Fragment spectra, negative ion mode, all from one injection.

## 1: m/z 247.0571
59.014:32 70.030:233[C3H4NO-] 72.009:160[C2H2NO2-] 96.009:257[C4H2NO2-] 100.040:36 113.036:650[C4H5N2O2-] 114.020:673[C4H4NO3-] 123.056:111[C6H7N2O-] 131.046:999[C4H7N2O3-] 132.031:185[C4H6NO4-] 143.046:172[C5H7N2O3-] 149.036:89[C7H5N2O2- (loss of CH6O5)] 157.062:33 167.046:107[C7H7N2O3- (loss of CH4O4)] 193.026:39 211.036:477[C8H7N2O5- (loss of 2 H2O)] 229.047:320[C8H9N2O6- (loss of H2O)] 247.058:38[precursor]
ID: Tentatively Aspartyl-Aspartate, NC(CC(=O)O)C(=O)NC(CC(=O)O)C(=O)O or a related isomer (C8H12N2O7, [M-H]-). (p = 0.56). CE 27.5.
Possible structures for C8H12N2O7 [M-H]- (probability): Aspartyl-Aspartate, NC(CC(=O)O)C(=O)NC(CC(=O)O)C(=O)O (0.10); none of these (0.90)

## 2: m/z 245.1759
71.014:49[C3H3O2-] 72.993:16[C2HO3-] 87.009:8 155.144:56[C10H19O- (loss of C3H6O3)] 181.160:226[C12H21O- (loss of CH2O2 + H2O)] 183.175:12[C12H23O- (loss of CH2O3)] 227.165:7 245.176:999[precursor]
ID: Likely 2,4-dihydroxytridecanoic acid, CCCCCCCCCC(O)CC(O)C(=O)O or a close isomer (C13H26O4, [M-H]-). Class: Fatty Acyls. (p = 0.72). CE 27.5.
Possible structures for C13H26O4 [M-H]- (probability): 2,4-dihydroxytridecanoic acid, CCCCCCCCCC(O)CC(O)C(=O)O (0.72); none of these (0.28)

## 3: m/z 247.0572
59.014:81[C2H3O2-] 70.030:255[C3H4NO-] 72.009:191[C2H2NO2-] 96.009:218[C4H2NO2-] 100.041:56[C4H6NO2-] 113.036:539[C4H5N2O2-] 114.020:655[C4H4NO3-] 123.056:99[C6H7N2O-] 131.046:999[C4H7N2O3-] 132.030:146[C4H6NO4-] 143.046:182[C5H7N2O3-] 149.036:112[C7H5N2O2- (loss of CH6O5)] 157.062:49[C6H9N2O3- (loss of C2H2O4)] 167.046:95[C7H7N2O3- (loss of CH4O4)] 193.026:48[C8H5N2O4- (loss of 3 H2O)] 211.036:368[C8H7N2O5- (loss of 2 H2O)] 229.047:331[C8H9N2O6- (loss of H2O)] 247.057:41[precursor]
ID: Tentatively Aspartyl-Aspartate, NC(CC(=O)O)C(=O)NC(CC(=O)O)C(=O)O or a related isomer (C8H12N2O7, [M-H]-). (p = 0.56). CE 27.5.
Possible structures for C8H12N2O7 [M-H]- (probability): Aspartyl-Aspartate, NC(CC(=O)O)C(=O)NC(CC(=O)O)C(=O)O (0.10); none of these (0.90)

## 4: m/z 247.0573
59.014:53[C2H3O2-] 70.030:258[C3H4NO-] 72.009:194[C2H2NO2-] 85.041:42[C3H5N2O-] 95.025:43[C4H3N2O-] 96.009:226[C4H2NO2-] 100.040:42[C4H6NO2-] 113.036:516[C4H5N2O2-] 114.020:714[C4H4NO3-] 123.056:120[C6H7N2O-] 131.046:999[C4H7N2O3-] 132.030:165[C4H6NO4-] 143.046:184[C5H7N2O3-] 149.036:97[C7H5N2O2- (loss of CH6O5)] 167.046:124[C7H7N2O3- (loss of CH4O4)] 193.025:45[C8H5N2O4- (loss of 3 H2O)] 211.036:424[C8H7N2O5- (loss of 2 H2O)] 229.047:299[C8H9N2O6- (loss of H2O)]
ID: Tentatively Aspartyl-Aspartate, NC(CC(=O)O)C(=O)NC(CC(=O)O)C(=O)O or a related isomer (C8H12N2O7, [M-H]-). (p = 0.56). CE 27.5.
Possible structures for C8H12N2O7 [M-H]- (probability): Aspartyl-Aspartate, NC(CC(=O)O)C(=O)NC(CC(=O)O)C(=O)O (0.10); none of these (0.90)

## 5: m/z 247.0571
70.030:370[C3H4NO-] 72.009:79[C2H2NO2-] 72.993:102[C2HO3-] 85.041:78[C3H5N2O-] 96.009:418[C4H2NO2-] 113.036:628[C4H5N2O2-] 114.020:999[C4H4NO3-] 123.056:181[C6H7N2O-] 131.046:628[C4H7N2O3-] 132.030:119[C4H6NO4-] 143.046:182[C5H7N2O3-] 149.036:177[C7H5N2O2- (loss of CH6O5)] 155.046:165[C6H7N2O3- (loss of C2H4O4)] 157.062:80[C6H9N2O3- (loss of C2H2O4)] 167.046:165[C7H7N2O3- (loss of CH4O4)] 193.026:101[C8H5N2O4- (loss of 3 H2O)] 211.036:811[C8H7N2O5- (loss of 2 H2O)] 229.047:760[C8H9N2O6- (loss of H2O)]
ID: Tentatively Aspartyl-Aspartate, NC(CC(=O)O)C(=O)NC(CC(=O)O)C(=O)O or a related isomer (C8H12N2O7, [M-H]-). (p = 0.56). CE 27.5.
Possible structures for C8H12N2O7 [M-H]- (probability): Aspartyl-Aspartate, NC(CC(=O)O)C(=O)NC(CC(=O)O)C(=O)O (0.10); none of these (0.90)

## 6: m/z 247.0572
59.014:63[C2H3O2-] 70.030:249[C3H4NO-] 72.009:155[C2H2NO2-] 96.009:215[C4H2NO2-] 113.036:619[C4H5N2O2-] 114.020:659[C4H4NO3-] 123.057:97[C6H7N2O-] 131.046:999[C4H7N2O3-] 132.030:143[C4H6NO4-] 143.046:134[C5H7N2O3-] 149.036:119[C7H5N2O2- (loss of CH6O5)] 157.062:44[C6H9N2O3- (loss of C2H2O4)] 167.046:108[C7H7N2O3- (loss of CH4O4)] 193.025:50[C8H5N2O4- (loss of 3 H2O)] 211.036:450[C8H7N2O5- (loss of 2 H2O)] 229.047:375[C8H9N2O6- (loss of H2O)] 247.057:48[precursor]
ID: Tentatively Aspartyl-Aspartate, NC(CC(=O)O)C(=O)NC(CC(=O)O)C(=O)O or a related isomer (C8H12N2O7, [M-H]-). (p = 0.56). CE 27.5.
Possible structures for C8H12N2O7 [M-H]- (probability): Aspartyl-Aspartate, NC(CC(=O)O)C(=O)NC(CC(=O)O)C(=O)O (0.10); none of these (0.90)

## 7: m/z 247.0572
59.014:66[C2H3O2-] 70.030:254[C3H4NO-] 72.009:212[C2H2NO2-] 96.009:239[C4H2NO2-] 100.040:68[C4H6NO2-] 113.036:628[C4H5N2O2-] 114.020:675[C4H4NO3-] 123.056:99[C6H7N2O-] 131.046:999[C4H7N2O3-] 132.030:156[C4H6NO4-] 143.046:194[C5H7N2O3-] 149.036:130[C7H5N2O2- (loss of CH6O5)] 157.062:48[C6H9N2O3- (loss of C2H2O4)] 167.046:110[C7H7N2O3- (loss of CH4O4)] 193.026:55[C8H5N2O4- (loss of 3 H2O)] 211.036:400[C8H7N2O5- (loss of 2 H2O)] 229.047:330[C8H9N2O6- (loss of H2O)] 247.057:40[precursor]
ID: Tentatively Aspartyl-Aspartate, NC(CC(=O)O)C(=O)NC(CC(=O)O)C(=O)O or a related isomer (C8H12N2O7, [M-H]-). (p = 0.56). CE 27.5.
Possible structures for C8H12N2O7 [M-H]- (probability): Aspartyl-Aspartate, NC(CC(=O)O)C(=O)NC(CC(=O)O)C(=O)O (0.10); none of these (0.90)

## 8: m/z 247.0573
70.030:443[C3H4NO-] 72.009:109[C2H2NO2-] 96.009:469[C4H2NO2-] 113.036:711[C4H5N2O2-] 114.020:999[C4H4NO3-] 123.056:224[C6H7N2O-] 131.046:699[C4H7N2O3-] 132.031:152[C4H6NO4-] 143.046:203[C5H7N2O3-] 149.036:234[C7H5N2O2- (loss of CH6O5)] 155.047:168[C6H7N2O3- (loss of C2H4O4)] 157.062:81[C6H9N2O3- (loss of C2H2O4)] 167.046:177[C7H7N2O3- (loss of CH4O4)] 173.057:65[C6H9N2O4- (loss of C2H2O3)] 185.056:75[C7H9N2O4- (loss of CH2O3)] 193.026:86[C8H5N2O4- (loss of 3 H2O)] 211.036:870[C8H7N2O5- (loss of 2 H2O)] 229.047:803[C8H9N2O6- (loss of H2O)]
ID: Tentatively Aspartyl-Aspartate, NC(CC(=O)O)C(=O)NC(CC(=O)O)C(=O)O or a related isomer (C8H12N2O7, [M-H]-). (p = 0.56). CE 27.5.
Possible structures for C8H12N2O7 [M-H]- (probability): Aspartyl-Aspartate, NC(CC(=O)O)C(=O)NC(CC(=O)O)C(=O)O (0.10); none of these (0.90)

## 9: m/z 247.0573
70.030:460[C3H4NO-] 72.993:95[C2HO3-] 96.009:404[C4H2NO2-] 99.009:78[C4H3O3-] 113.036:666[C4H5N2O2-] 114.020:999[C4H4NO3-] 123.057:188[C6H7N2O-] 131.046:628[C4H7N2O3-] 132.031:110[C4H6NO4-] 143.046:207[C5H7N2O3-] 149.036:197[C7H5N2O2- (loss of CH6O5)] 155.046:131[C6H7N2O3- (loss of C2H4O4)] 157.062:103[C6H9N2O3- (loss of C2H2O4)] 167.046:230[C7H7N2O3- (loss of CH4O4)] 173.057:77[C6H9N2O4- (loss of C2H2O3)] 193.025:130[C8H5N2O4- (loss of 3 H2O)] 211.036:760[C8H7N2O5- (loss of 2 H2O)] 229.047:684[C8H9N2O6- (loss of H2O)]
ID: Tentatively Aspartyl-Aspartate, NC(CC(=O)O)C(=O)NC(CC(=O)O)C(=O)O or a related isomer (C8H12N2O7, [M-H]-). (p = 0.56). CE 27.5.
Possible structures for C8H12N2O7 [M-H]- (probability): Aspartyl-Aspartate, NC(CC(=O)O)C(=O)NC(CC(=O)O)C(=O)O (0.10); none of these (0.90)

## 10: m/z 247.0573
70.030:246[C3H4NO-] 72.009:183[C2H2NO2-] 96.009:230[C4H2NO2-] 100.040:34 113.036:470[C4H5N2O2-] 114.020:695[C4H4NO3-] 123.056:134[C6H7N2O-] 131.046:999[C4H7N2O3-] 132.030:165[C4H6NO4-] 143.046:127[C5H7N2O3-] 149.036:94[C7H5N2O2- (loss of CH6O5)] 157.062:36 167.046:130[C7H7N2O3- (loss of CH4O4)] 211.036:367[C8H7N2O5- (loss of 2 H2O)] 229.047:320[C8H9N2O6- (loss of H2O)] 247.057:59[precursor]
ID: Tentatively Aspartyl-Aspartate, NC(CC(=O)O)C(=O)NC(CC(=O)O)C(=O)O or a related isomer (C8H12N2O7, [M-H]-). (p = 0.56). CE 27.5.
Possible structures for C8H12N2O7 [M-H]- (probability): Aspartyl-Aspartate, NC(CC(=O)O)C(=O)NC(CC(=O)O)C(=O)O (0.10); none of these (0.90)

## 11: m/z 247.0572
70.030:343[C3H4NO-] 72.009:72[C2H2NO2-] 72.993:88[C2HO3-] 96.009:398[C4H2NO2-] 113.036:618[C4H5N2O2-] 114.020:999[C4H4NO3-] 123.056:186[C6H7N2O-] 131.046:612[C4H7N2O3-] 132.030:113[C4H6NO4-] 143.046:165[C5H7N2O3-] 149.036:217[C7H5N2O2- (loss of CH6O5)] 155.046:130[C6H7N2O3- (loss of C2H4O4)] 157.062:69[C6H9N2O3- (loss of C2H2O4)] 167.046:166[C7H7N2O3- (loss of CH4O4)] 173.057:67[C6H9N2O4- (loss of C2H2O3)] 193.025:102[C8H5N2O4- (loss of 3 H2O)] 211.036:658[C8H7N2O5- (loss of 2 H2O)] 229.047:683[C8H9N2O6- (loss of H2O)]
ID: Tentatively Aspartyl-Aspartate, NC(CC(=O)O)C(=O)NC(CC(=O)O)C(=O)O or a related isomer (C8H12N2O7, [M-H]-). (p = 0.56). CE 27.5.
Possible structures for C8H12N2O7 [M-H]- (probability): Aspartyl-Aspartate, NC(CC(=O)O)C(=O)NC(CC(=O)O)C(=O)O (0.10); none of these (0.90)

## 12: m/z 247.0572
59.014:81[C2H3O2-] 70.030:243[C3H4NO-] 72.009:165[C2H2NO2-] 96.009:177[C4H2NO2-] 113.036:539[C4H5N2O2-] 114.020:610[C4H4NO3-] 123.056:98[C6H7N2O-] 131.046:999[C4H7N2O3-] 132.030:164[C4H6NO4-] 143.046:139[C5H7N2O3-] 149.036:87[C7H5N2O2- (loss of CH6O5)] 157.062:50[C6H9N2O3- (loss of C2H2O4)] 167.046:118[C7H7N2O3- (loss of CH4O4)] 187.037:39 193.025:67[C8H5N2O4- (loss of 3 H2O)] 211.036:397[C8H7N2O5- (loss of 2 H2O)] 229.047:329[C8H9N2O6- (loss of H2O)] 247.056:45[precursor]
ID: Tentatively Aspartyl-Aspartate, NC(CC(=O)O)C(=O)NC(CC(=O)O)C(=O)O or a related isomer (C8H12N2O7, [M-H]-). (p = 0.56). CE 27.5.
Possible structures for C8H12N2O7 [M-H]- (probability): Aspartyl-Aspartate, NC(CC(=O)O)C(=O)NC(CC(=O)O)C(=O)O (0.10); none of these (0.90)

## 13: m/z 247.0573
70.030:356[C3H4NO-] 72.009:98[C2H2NO2-] 72.993:86[C2HO3-] 85.041:74[C3H5N2O-] 96.009:460[C4H2NO2-] 113.036:621[C4H5N2O2-] 114.020:999[C4H4NO3-] 123.057:156[C6H7N2O-] 131.046:643[C4H7N2O3-] 132.030:99[C4H6NO4-] 143.046:143[C5H7N2O3-] 149.036:212[C7H5N2O2- (loss of CH6O5)] 155.046:104[C6H7N2O3- (loss of C2H4O4)] 167.046:161[C7H7N2O3- (loss of CH4O4)] 185.056:79[C7H9N2O4- (loss of CH2O3)] 193.026:109[C8H5N2O4- (loss of 3 H2O)] 211.036:799[C8H7N2O5- (loss of 2 H2O)] 229.047:639[C8H9N2O6- (loss of H2O)]
ID: Tentatively Aspartyl-Aspartate, NC(CC(=O)O)C(=O)NC(CC(=O)O)C(=O)O or a related isomer (C8H12N2O7, [M-H]-). (p = 0.56). CE 27.5.
Possible structures for C8H12N2O7 [M-H]- (probability): Aspartyl-Aspartate, NC(CC(=O)O)C(=O)NC(CC(=O)O)C(=O)O (0.10); none of these (0.90)

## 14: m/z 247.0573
59.014:82[C2H3O2-] 70.030:275[C3H4NO-] 72.009:154[C2H2NO2-] 96.009:180[C4H2NO2-] 113.036:559[C4H5N2O2-] 114.020:659[C4H4NO3-] 123.057:94[C6H7N2O-] 131.046:999[C4H7N2O3-] 132.030:170[C4H6NO4-] 143.046:162[C5H7N2O3-] 149.036:83[C7H5N2O2- (loss of CH6O5)] 157.061:38 167.046:100[C7H7N2O3- (loss of CH4O4)] 185.056:31 193.025:31 211.036:396[C8H7N2O5- (loss of 2 H2O)] 229.047:292[C8H9N2O6- (loss of H2O)]
ID: Tentatively Aspartyl-Aspartate, NC(CC(=O)O)C(=O)NC(CC(=O)O)C(=O)O or a related isomer (C8H12N2O7, [M-H]-). (p = 0.56). CE 27.5.
Possible structures for C8H12N2O7 [M-H]- (probability): Aspartyl-Aspartate, NC(CC(=O)O)C(=O)NC(CC(=O)O)C(=O)O (0.10); none of these (0.90)

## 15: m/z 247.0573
59.014:143[C2H3O2-] 70.030:250[C3H4NO-] 72.009:189[C2H2NO2-] 75.009:81[C2H3O3-] 96.009:235[C4H2NO2-] 100.040:64[C4H6NO2-] 113.036:543[C4H5N2O2-] 114.020:685[C4H4NO3-] 123.057:96[C6H7N2O-] 131.046:999[C4H7N2O3-] 132.030:146[C4H6NO4-] 143.046:137[C5H7N2O3-] 149.035:105[C7H5N2O2- (loss of CH6O5)] 167.046:90[C7H7N2O3- (loss of CH4O4)] 174.983:200 193.025:63[C8H5N2O4- (loss of 3 H2O)] 211.036:382[C8H7N2O5- (loss of 2 H2O)] 229.047:303[C8H9N2O6- (loss of H2O)]
ID: Tentatively Aspartyl-Aspartate, NC(CC(=O)O)C(=O)NC(CC(=O)O)C(=O)O or a related isomer (C8H12N2O7, [M-H]-). (p = 0.56). CE 27.5.
Possible structures for C8H12N2O7 [M-H]- (probability): Aspartyl-Aspartate, NC(CC(=O)O)C(=O)NC(CC(=O)O)C(=O)O (0.10); none of these (0.90)

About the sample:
Source given for the study: Coptis chinensis
Instrument: Q Exactive
Study: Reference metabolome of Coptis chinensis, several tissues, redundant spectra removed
